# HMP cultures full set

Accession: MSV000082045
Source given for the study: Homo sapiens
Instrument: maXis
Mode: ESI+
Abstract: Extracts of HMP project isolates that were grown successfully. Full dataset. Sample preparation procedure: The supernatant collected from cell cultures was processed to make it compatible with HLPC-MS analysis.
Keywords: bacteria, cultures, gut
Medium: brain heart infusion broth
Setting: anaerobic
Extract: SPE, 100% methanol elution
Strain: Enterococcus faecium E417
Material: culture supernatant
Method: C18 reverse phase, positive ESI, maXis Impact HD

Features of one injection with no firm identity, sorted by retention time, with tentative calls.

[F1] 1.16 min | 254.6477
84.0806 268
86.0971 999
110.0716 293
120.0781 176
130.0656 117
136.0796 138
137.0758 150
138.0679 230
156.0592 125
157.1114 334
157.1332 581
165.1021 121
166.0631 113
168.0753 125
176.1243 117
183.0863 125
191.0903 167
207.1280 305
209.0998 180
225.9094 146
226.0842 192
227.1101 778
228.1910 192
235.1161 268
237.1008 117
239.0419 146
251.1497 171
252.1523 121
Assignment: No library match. No formula scored well.

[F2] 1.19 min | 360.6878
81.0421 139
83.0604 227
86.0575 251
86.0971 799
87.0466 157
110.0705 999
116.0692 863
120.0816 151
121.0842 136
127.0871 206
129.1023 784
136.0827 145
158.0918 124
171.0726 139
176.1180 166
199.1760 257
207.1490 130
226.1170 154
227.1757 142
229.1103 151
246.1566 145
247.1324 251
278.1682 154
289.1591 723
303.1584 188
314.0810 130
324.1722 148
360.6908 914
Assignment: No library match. No formula scored well. Fragments with one fitting formula: 127.0871 C6H11N2O+, 116.0692 C5H10NO2+, 86.0971 C5H12N+, 83.0604 C4H7N2+.

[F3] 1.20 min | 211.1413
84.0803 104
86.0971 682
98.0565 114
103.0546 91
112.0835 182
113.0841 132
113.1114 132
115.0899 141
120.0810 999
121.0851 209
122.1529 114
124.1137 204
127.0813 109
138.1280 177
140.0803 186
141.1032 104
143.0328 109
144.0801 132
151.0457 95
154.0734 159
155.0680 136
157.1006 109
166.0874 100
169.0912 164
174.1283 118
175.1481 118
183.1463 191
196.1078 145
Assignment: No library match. No formula scored well. Neutral losses: CO to 183.1463. Fragments with one fitting formula: 86.0971 C5H12N+, 84.0803 C5H10N+.

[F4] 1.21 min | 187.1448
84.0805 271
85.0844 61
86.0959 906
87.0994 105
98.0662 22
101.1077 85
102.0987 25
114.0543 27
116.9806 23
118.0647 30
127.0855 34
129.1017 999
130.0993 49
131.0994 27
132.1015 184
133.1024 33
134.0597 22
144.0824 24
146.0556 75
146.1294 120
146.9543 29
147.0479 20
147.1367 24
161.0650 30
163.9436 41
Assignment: Likely formula C9H18N2O2 ([M+H]+, ion C9H19N2O2+). (p = 0.77).
Assigned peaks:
m/z 84.0805 C5H10N+
m/z 86.0959 C5H12N+
m/z 101.1077 C5H13N2+
m/z 129.1017 C6H13N2O+
m/z 132.1015 C6H14NO2+

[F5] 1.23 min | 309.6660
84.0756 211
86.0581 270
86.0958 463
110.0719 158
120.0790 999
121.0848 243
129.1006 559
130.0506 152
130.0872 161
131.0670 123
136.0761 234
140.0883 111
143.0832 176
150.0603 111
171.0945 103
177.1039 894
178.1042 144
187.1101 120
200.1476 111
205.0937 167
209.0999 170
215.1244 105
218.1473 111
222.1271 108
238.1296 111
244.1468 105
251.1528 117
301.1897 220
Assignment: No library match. No formula scored well. Fragments with one fitting formula: 86.0958 C5H12N+.

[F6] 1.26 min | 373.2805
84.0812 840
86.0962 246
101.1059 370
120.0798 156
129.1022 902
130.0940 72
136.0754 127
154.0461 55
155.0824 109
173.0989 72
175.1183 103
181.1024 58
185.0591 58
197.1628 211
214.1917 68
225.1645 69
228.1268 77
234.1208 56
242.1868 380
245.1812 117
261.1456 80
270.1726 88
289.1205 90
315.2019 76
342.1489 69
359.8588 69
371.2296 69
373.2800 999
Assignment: Likely formula C18H36N4O4 ([M+H]+, ion C18H37N4O4+). (p = 0.84).
Possible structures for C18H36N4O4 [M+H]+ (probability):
Lys-Leu-Leu, CC(C)CC(NC(=O)C(CC(C)C)NC(=O)C(N)CCCCN)C(=O)O: 0.20
Lys-Ile-Leu, CCC(C)C(NC(=O)C(N)CCCCN)C(=O)NC(CC(C)C)C(=O)O: 0.15
CCCCC(NC(=O)C(CC(C)C)NC(=O)C(N)CCCCN)C(=O)O: 0.07
Lys-Ile-Ile, CCC(C)C(NC(=O)C(NC(=O)C(N)CCCCN)C(C)CC)C(=O)O: 0.07
Lys-Leu-Ile, CCC(C)C(NC(=O)C(CC(C)C)NC(=O)C(N)CCCCN)C(=O)O: 0.04
not listed: 0.47
Assigned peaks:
m/z 84.0812 C5H10N+
m/z 86.0962 C5H12N+
m/z 101.1059 C5H13N2+
m/z 129.1022 C6H13N2O+
m/z 136.0754 C8H10NO+
m/z 175.1183 C6H15N4O2+
m/z 185.0591 C12H9O2+
m/z 197.1628 C11H21N2O+
m/z 214.1917 C11H24N3O+
m/z 315.2019 C14H27N4O4+
m/z 373.2800 precursor

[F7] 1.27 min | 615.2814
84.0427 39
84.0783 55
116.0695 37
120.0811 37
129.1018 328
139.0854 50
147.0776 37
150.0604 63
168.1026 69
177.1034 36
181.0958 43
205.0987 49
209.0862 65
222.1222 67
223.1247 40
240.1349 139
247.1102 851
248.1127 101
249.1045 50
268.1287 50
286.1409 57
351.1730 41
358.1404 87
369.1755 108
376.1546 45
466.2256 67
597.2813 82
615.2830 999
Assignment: Likely formula C26H42N6O9S ([M+H]+, ion C26H43N6O9S+). (p = 0.77).
Assigned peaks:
m/z 116.0695 C5H10NO2+
m/z 129.1018 C6H13N2O+
m/z 139.0854 C7H11N2O+
m/z 168.1026 C9H14NO2+
m/z 181.0958 C9H13N2O2+
m/z 222.1222 C11H16N3O2+
m/z 223.1247 C12H19N2S+
m/z 249.1045 C13H17N2OS+
m/z 268.1287 C12H18N3O4+
m/z 369.1755 C16H25N4O6+
m/z 615.2830 precursor

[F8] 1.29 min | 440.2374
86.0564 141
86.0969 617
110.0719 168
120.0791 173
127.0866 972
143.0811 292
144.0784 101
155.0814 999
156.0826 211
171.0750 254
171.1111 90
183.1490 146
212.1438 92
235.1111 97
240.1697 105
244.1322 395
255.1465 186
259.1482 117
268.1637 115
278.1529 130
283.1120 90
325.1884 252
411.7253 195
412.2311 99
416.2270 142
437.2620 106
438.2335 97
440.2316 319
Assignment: Best ion formula, uncertain: C25H34N3O2S+. A better scan would help confirm this. (p = 0.67).
Assigned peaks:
m/z 86.0969 C5H12N+
m/z 110.0719 C5H8N3+
m/z 127.0866 C6H11N2O+
m/z 143.0811 C6H11N2O2+
m/z 155.0814 C7H11N2O2+
m/z 171.1111 C8H15N2O2+
m/z 183.1490 C10H19N2O+
m/z 212.1438 C15H18N+
m/z 235.1111 C17H15O+
m/z 240.1697 C12H22N3O2+
m/z 244.1322 C15H18NO2+
m/z 255.1465 C16H19N2O+
m/z 278.1529 C19H20NO+
m/z 325.1884 C20H25N2O2+
m/z 440.2316 precursor

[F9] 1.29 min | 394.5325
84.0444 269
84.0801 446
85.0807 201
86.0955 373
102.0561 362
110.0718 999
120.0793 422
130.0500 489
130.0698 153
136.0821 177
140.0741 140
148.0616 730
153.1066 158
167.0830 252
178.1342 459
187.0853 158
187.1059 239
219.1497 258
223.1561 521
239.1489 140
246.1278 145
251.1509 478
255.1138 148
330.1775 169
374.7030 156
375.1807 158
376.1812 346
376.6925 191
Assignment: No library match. No formula scored well. Fragments with one fitting formula: 130.0500 C5H8NO3+, 86.0955 C5H12N+, 84.0801 C5H10N+, 84.0444 C4H6NO+.

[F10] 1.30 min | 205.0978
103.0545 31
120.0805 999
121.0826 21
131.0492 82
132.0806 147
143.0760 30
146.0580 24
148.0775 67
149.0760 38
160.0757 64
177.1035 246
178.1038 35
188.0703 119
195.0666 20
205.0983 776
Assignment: Tentatively O=C1CNC(=O)C(Cc2ccccc2)N1 or a related isomer (C11H12N2O2, [M+H]+). (p = 0.55).
Possible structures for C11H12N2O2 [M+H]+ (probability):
O=C1CNC(=O)C(Cc2ccccc2)N1: 0.55
not listed: 0.45
Assigned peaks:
m/z 131.0492 C9H7O+
m/z 132.0806 C9H10N+
m/z 160.0757 C10H10NO+
m/z 188.0703 C11H10NO2+
m/z 205.0983 precursor

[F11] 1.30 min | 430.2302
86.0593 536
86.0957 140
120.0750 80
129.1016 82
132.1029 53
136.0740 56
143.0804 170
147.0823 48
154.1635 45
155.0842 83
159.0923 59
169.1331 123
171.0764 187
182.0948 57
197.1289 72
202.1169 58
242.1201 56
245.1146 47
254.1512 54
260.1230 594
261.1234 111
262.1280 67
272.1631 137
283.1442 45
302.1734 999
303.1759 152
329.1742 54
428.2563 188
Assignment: Likely formula C18H31N5O7 ([M+H]+, ion C18H32N5O7+). A better scan would help confirm this. (p = 0.93).
Possible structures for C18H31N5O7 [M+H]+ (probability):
CC(C)CC(NC(=O)CN)C(=O)N1CC(O)CC1C(=O)NCC(=O)NC(C)C(=O)O (in silico): 0.08
CCC(C)C(NC(=O)CN)C(=O)N1CC(O)CC1C(=O)NCC(=O)NC(C)C(=O)O (in silico): 0.03
not listed: 0.89
Assigned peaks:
m/z 86.0593 C4H8NO+
m/z 86.0957 C5H12N+
m/z 129.1016 C6H13N2O+
m/z 143.0804 C6H11N2O2+
m/z 155.0842 C12H11+
m/z 159.0923 C10H11N2+
m/z 169.1331 C9H17N2O+
m/z 171.0764 C7H11N2O3+
m/z 182.0948 C13H12N+
m/z 197.1289 C10H17N2O2+
m/z 202.1169 C8H16N3O3+
m/z 245.1146 C15H17O3+
m/z 260.1230 C10H18N3O5+
m/z 283.1442 C17H19N2O2+

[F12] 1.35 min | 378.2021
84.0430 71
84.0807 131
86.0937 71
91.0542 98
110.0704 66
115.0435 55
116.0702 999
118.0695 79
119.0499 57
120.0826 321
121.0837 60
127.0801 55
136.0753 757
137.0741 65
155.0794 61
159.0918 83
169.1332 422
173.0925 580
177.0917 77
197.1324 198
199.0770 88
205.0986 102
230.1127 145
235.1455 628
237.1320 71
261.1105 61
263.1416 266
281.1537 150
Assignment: Tentatively Tyr-Val-Pro, CC(C)C(NC(=O)C(N)Cc1ccc(O)cc1)C(=O)N1CCCC1C(=O)O or a related isomer (C19H27N3O5, [M+H]+). Likely class: Carboxylic acids and derivatives. (p = 0.65).
Possible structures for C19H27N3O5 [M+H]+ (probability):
Tyr-Val-Pro, CC(C)C(NC(=O)C(N)Cc1ccc(O)cc1)C(=O)N1CCCC1C(=O)O: 0.65
Val-Tyr-Pro, CC(C)C(N)C(=O)NC(Cc1ccc(O)cc1)C(=O)N1CCCC1C(=O)O: 0.06
not listed: 0.29
Assigned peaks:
m/z 84.0430 C4H6NO+
m/z 84.0807 C5H10N+
m/z 91.0542 C7H7+
m/z 110.0704 C5H8N3+
m/z 116.0702 C5H10NO2+
m/z 119.0499 C8H7O+
m/z 136.0753 C8H10NO+
m/z 159.0918 C10H11N2+
m/z 169.1332 C9H17N2O+
m/z 173.0925 C7H13N2O3+
m/z 177.0917 C11H13O2+
m/z 197.1324 C15H17+
m/z 230.1127 C9H16N3O4+
m/z 261.1105 C15H17O4+
m/z 263.1416 C17H17N3+•

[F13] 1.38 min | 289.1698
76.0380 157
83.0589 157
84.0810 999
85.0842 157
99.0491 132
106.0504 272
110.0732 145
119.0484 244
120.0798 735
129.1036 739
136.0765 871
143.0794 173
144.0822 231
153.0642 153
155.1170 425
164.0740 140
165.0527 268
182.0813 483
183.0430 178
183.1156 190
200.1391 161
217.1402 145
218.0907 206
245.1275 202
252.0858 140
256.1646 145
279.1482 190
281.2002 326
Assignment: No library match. No formula scored well. Fragments with one fitting formula: 84.0810 C5H10N+, 76.0380 C2H6NO2+.

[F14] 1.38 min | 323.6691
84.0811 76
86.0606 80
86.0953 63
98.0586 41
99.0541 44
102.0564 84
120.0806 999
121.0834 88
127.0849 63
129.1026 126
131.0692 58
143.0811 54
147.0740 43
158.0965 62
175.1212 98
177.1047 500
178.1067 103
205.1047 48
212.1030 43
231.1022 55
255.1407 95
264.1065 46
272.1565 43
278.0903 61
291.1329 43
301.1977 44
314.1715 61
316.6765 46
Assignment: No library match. No formula scored well. Fragments with one fitting formula: 86.0953 C5H12N+, 86.0606 C4H8NO+, 84.0811 C5H10N+.

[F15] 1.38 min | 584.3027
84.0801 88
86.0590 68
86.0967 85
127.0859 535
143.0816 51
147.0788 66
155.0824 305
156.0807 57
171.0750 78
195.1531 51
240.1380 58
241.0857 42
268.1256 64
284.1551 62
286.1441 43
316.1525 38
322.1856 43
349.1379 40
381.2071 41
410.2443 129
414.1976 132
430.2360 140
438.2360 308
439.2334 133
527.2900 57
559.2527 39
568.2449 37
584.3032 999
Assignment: Likely formula C25H41N7O9 ([M+H]+, ion C25H42N7O9+). A better scan would help confirm this. (p = 0.75).
Assigned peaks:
m/z 84.0801 C5H10N+
m/z 86.0590 C4H8NO+
m/z 86.0967 C5H12N+
m/z 127.0859 C6H11N2O+
m/z 143.0816 C6H11N2O2+
m/z 156.0807 C11H10N+
m/z 171.0750 C7H11N2O3+
m/z 240.1380 C16H18NO+
m/z 241.0857 C15H13O3+
m/z 284.1551 C8H22N5O6+
m/z 349.1379 C17H21N2O6+
m/z 414.1976 C17H28N5O7+
m/z 527.2900 C24H41N5O8+•
m/z 584.3032 precursor

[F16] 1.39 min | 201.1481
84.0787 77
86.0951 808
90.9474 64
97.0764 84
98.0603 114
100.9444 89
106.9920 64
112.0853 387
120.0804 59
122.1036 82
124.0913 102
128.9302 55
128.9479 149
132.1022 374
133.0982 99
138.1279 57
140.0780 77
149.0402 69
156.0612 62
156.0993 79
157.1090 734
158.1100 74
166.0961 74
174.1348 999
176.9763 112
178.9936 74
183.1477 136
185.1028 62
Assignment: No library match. No formula scored well. Fragments with one fitting formula: 138.1279 C9H16N+, 132.1022 C6H14NO2+.

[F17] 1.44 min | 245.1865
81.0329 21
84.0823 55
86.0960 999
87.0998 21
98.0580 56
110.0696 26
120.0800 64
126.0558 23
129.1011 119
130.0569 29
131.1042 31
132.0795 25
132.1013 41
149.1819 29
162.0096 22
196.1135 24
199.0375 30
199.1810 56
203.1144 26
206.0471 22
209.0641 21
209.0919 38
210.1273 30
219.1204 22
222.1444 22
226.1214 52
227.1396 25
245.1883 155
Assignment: Tentatively Leucylleucine, CC(C)CC(N)C(=O)NC(CC(C)C)C(=O)O or a related isomer (C12H24N2O3, [M+H]+). Likely class: Carboxylic acids and derivatives. A better scan would help confirm this. (p = 0.59).
Possible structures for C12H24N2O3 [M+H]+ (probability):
Leucylleucine, CC(C)CC(N)C(=O)NC(CC(C)C)C(=O)O: 0.13
H-Leu-Ile-OH, CCC(C)C(NC(=O)C(N)CC(C)C)C(=O)O: 0.06
H-Ile-Leu-OH, CCC(C)C(N)C(=O)NC(CC(C)C)C(=O)O: 0.03
not listed: 0.78
Assigned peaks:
m/z 86.0960 C5H12N+
m/z 129.1011 C6H13N2O+
m/z 132.1013 C6H14NO2+
m/z 199.1810 C11H23N2O+

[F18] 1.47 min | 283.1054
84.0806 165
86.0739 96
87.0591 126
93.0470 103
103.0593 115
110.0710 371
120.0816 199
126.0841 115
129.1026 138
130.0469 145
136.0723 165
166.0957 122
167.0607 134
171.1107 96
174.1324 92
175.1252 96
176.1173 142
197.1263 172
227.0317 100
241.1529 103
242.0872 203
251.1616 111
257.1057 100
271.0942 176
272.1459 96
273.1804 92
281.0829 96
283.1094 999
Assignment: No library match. No formula scored well. Fragments with one fitting formula: 129.1026 C6H13N2O+, 84.0806 C5H10N+.

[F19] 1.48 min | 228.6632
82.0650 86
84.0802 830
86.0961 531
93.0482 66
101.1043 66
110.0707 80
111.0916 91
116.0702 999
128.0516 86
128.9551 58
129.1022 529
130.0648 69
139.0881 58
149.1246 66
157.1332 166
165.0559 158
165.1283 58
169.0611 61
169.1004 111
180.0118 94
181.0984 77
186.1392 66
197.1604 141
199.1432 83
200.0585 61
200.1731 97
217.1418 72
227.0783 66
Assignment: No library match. No formula scored well.
